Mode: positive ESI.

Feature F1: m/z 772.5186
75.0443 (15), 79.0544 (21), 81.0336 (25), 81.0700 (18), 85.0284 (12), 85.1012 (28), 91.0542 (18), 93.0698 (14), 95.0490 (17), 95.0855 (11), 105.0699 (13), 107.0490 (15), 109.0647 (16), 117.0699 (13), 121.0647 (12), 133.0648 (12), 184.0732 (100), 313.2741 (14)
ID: Small ions: 117.0699 C9H9+, 105.0699 C8H9+, 95.0855 C7H11+, 93.0698 C7H9+, 91.0542 C7H7+, 85.1012 C6H13+, 85.0284 C4H5O2+, 81.0700 C6H9+, 79.0544 C6H7+, 75.0443 C3H7O2+. Commonly read as 91.0542 (benzyl or tropylium), though other structures fit. No confident formula. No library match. RT = 458 s

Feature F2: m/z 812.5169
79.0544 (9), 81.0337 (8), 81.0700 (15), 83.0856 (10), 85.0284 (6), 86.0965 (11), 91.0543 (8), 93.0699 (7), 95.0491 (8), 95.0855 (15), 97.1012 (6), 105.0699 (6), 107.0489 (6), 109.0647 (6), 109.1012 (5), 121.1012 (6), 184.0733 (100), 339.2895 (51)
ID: Small ions: 121.1012 C9H13+, 109.1012 C8H13+, 105.0699 C8H9+, 97.1012 C7H13+, 95.0855 C7H11+, 93.0699 C7H9+, 91.0543 C7H7+, 86.0965 C5H12N+, 85.0284 C4H5O2+, 83.0856 C6H11+, 81.0700 C6H9+, 81.0337 C5H5O+, 79.0544 C6H7+. No confident formula. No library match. RT = 459 s

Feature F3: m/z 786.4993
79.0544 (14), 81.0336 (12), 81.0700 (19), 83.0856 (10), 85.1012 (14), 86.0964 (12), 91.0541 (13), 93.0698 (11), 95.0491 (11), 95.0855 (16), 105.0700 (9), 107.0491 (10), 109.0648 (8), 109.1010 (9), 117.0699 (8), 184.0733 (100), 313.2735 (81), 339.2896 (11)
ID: Small ions: 117.0699 C9H9+, 109.1010 C8H13+, 105.0700 C8H9+, 95.0855 C7H11+, 93.0698 C7H9+, 91.0541 C7H7+, 86.0964 C5H12N+, 85.1012 C6H13+, 83.0856 C6H11+, 81.0700 C6H9+, 79.0544 C6H7+. No confident formula. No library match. RT = 459 s

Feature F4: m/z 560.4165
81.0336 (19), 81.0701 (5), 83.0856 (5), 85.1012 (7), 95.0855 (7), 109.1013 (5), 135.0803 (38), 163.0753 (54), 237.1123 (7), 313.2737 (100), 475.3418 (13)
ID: Small ions: 95.0855 C7H11+, 85.1012 C6H13+. Ranked ion formulas (unconfirmed): C30H58NO8+ 0.40. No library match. RT = 456 s

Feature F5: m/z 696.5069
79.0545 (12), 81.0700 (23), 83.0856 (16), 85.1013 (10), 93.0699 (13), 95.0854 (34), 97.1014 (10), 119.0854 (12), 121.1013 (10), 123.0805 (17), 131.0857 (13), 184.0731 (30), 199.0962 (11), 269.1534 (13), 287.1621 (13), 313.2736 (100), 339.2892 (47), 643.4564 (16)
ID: Small ions: 131.0857 C10H11+, 121.1013 C9H13+, 119.0854 C9H11+, 97.1014 C7H13+, 95.0854 C7H11+, 93.0699 C7H9+, 85.1013 C6H13+, 83.0856 C6H11+, 81.0700 C6H9+, 79.0545 C6H7+. Ranked ion formulas (unconfirmed): C39H70NO9+ 0.21. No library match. RT = 455 s

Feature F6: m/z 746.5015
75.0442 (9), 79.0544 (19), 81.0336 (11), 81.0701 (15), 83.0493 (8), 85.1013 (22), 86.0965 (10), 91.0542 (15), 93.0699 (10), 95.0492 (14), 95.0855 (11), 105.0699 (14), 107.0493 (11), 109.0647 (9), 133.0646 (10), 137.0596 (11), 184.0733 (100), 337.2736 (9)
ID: Small ions: 107.0493 C7H7O+, 105.0699 C8H9+, 95.0855 C7H11+, 93.0699 C7H9+, 91.0542 C7H7+, 86.0965 C5H12N+, 85.1013 C6H13+, 81.0701 C6H9+, 79.0544 C6H7+, 75.0442 C3H7O2+. No confident formula. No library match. RT = 461 s

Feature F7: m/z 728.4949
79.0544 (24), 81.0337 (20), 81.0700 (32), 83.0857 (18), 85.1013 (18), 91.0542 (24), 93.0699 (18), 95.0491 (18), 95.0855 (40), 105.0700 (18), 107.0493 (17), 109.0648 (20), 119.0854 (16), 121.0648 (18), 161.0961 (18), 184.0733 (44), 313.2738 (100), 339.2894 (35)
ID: Small ions: 119.0854 C9H11+, 105.0700 C8H9+, 95.0855 C7H11+, 93.0699 C7H9+, 91.0542 C7H7+, 85.1013 C6H13+, 83.0857 C6H11+, 81.0700 C6H9+, 81.0337 C5H5O+, 79.0544 C6H7+. Commonly read as 91.0542 (benzyl or tropylium), though other structures fit. No confident formula. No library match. RT = 455 s

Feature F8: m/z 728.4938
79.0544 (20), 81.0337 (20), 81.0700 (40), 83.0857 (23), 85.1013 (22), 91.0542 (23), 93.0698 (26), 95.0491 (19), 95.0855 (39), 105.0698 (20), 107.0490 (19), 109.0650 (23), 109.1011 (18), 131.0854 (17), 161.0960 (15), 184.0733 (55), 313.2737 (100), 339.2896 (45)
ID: Small ions: 131.0854 C10H11+, 109.1011 C8H13+, 109.0650 C7H9O+, 105.0698 C8H9+, 95.0855 C7H11+, 93.0698 C7H9+, 91.0542 C7H7+, 85.1013 C6H13+, 83.0857 C6H11+, 81.0700 C6H9+, 79.0544 C6H7+. Commonly read as 91.0542 (benzyl or tropylium), though other structures fit. No confident formula. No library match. RT = 461 s

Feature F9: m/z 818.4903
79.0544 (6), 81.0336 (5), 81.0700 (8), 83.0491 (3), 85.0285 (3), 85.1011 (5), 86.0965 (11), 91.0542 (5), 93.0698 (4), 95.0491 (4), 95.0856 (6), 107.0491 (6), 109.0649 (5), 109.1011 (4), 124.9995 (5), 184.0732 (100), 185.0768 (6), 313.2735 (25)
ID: Small ions: 95.0856 C7H11+, 91.0542 C7H7+, 86.0965 C5H12N+, 81.0700 C6H9+, 79.0544 C6H7+. No confident formula. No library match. RT = 456 s

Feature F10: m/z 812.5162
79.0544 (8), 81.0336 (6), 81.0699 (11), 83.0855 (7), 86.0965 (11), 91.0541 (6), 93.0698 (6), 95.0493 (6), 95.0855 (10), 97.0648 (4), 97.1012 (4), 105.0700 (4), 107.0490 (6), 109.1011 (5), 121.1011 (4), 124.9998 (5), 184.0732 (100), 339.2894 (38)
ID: Small ions: 109.1011 C8H13+, 95.0855 C7H11+, 95.0493 C6H7O+, 93.0698 C7H9+, 91.0541 C7H7+, 86.0965 C5H12N+, 83.0855 C6H11+, 81.0699 C6H9+, 79.0544 C6H7+. No confident formula. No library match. RT = 457 s

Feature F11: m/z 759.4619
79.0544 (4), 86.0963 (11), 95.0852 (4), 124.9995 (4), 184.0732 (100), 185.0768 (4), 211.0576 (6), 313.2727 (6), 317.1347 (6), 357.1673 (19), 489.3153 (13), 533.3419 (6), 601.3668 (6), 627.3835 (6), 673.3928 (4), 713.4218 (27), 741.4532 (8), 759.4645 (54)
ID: Losses from the precursor: C2H6O to 713.4218. Small ions: 86.0963 C5H12N+. No confident formula. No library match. RT = 460 s

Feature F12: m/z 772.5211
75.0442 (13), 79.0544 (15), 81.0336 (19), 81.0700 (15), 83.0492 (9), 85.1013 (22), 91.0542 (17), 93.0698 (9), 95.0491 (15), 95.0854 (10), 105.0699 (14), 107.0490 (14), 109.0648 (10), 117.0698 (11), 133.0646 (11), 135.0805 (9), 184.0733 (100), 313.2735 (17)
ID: Small ions: 117.0698 C9H9+, 105.0699 C8H9+, 95.0854 C7H11+, 93.0698 C7H9+, 91.0542 C7H7+, 85.1013 C6H13+, 81.0700 C6H9+, 79.0544 C6H7+, 75.0442 C3H7O2+. Commonly read as 91.0542 (benzyl or tropylium), though other structures fit. No confident formula. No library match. RT = 461 s

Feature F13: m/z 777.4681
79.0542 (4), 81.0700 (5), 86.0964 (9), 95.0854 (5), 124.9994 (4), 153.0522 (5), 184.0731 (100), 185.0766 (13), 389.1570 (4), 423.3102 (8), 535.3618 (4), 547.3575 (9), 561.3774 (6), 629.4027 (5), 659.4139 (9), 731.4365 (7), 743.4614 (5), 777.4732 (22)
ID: Small ions: 95.0854 C7H11+, 86.0964 C5H12N+, 81.0700 C6H9+. No confident formula. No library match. RT = 458 s

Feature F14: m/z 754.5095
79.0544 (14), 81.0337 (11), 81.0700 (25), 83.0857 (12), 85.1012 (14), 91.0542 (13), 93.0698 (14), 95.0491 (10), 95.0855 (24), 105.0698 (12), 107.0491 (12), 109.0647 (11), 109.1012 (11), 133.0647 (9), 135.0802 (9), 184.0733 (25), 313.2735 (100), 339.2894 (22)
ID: Small ions: 109.1012 C8H13+, 105.0698 C8H9+, 95.0855 C7H11+, 93.0698 C7H9+, 91.0542 C7H7+, 85.1012 C6H13+, 83.0857 C6H11+, 81.0700 C6H9+, 79.0544 C6H7+. Ranked ion formulas (unconfirmed): C41H72NO11+ 0.21. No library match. RT = 459 s

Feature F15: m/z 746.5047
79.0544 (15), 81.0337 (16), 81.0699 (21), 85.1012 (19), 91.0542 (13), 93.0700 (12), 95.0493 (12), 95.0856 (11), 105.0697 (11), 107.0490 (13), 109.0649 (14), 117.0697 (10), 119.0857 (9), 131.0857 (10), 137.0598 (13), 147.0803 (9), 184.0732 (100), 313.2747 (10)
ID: Small ions: 131.0857 C10H11+, 119.0857 C9H11+, 117.0697 C9H9+, 109.0649 C7H9O+, 105.0697 C8H9+, 95.0856 C7H11+, 95.0493 C6H7O+, 93.0700 C7H9+, 91.0542 C7H7+, 85.1012 C6H13+, 81.0699 C6H9+, 81.0337 C5H5O+, 79.0544 C6H7+. No confident formula. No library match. RT = 457 s

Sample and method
Organism or sample type: Tunicata
MS platform: 6545 Q-TOF LC/MS
Preparation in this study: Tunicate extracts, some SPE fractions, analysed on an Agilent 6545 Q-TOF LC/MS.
Material: tunicate
Method: Agilent 6545 Q-TOF LC/MS
Dataset: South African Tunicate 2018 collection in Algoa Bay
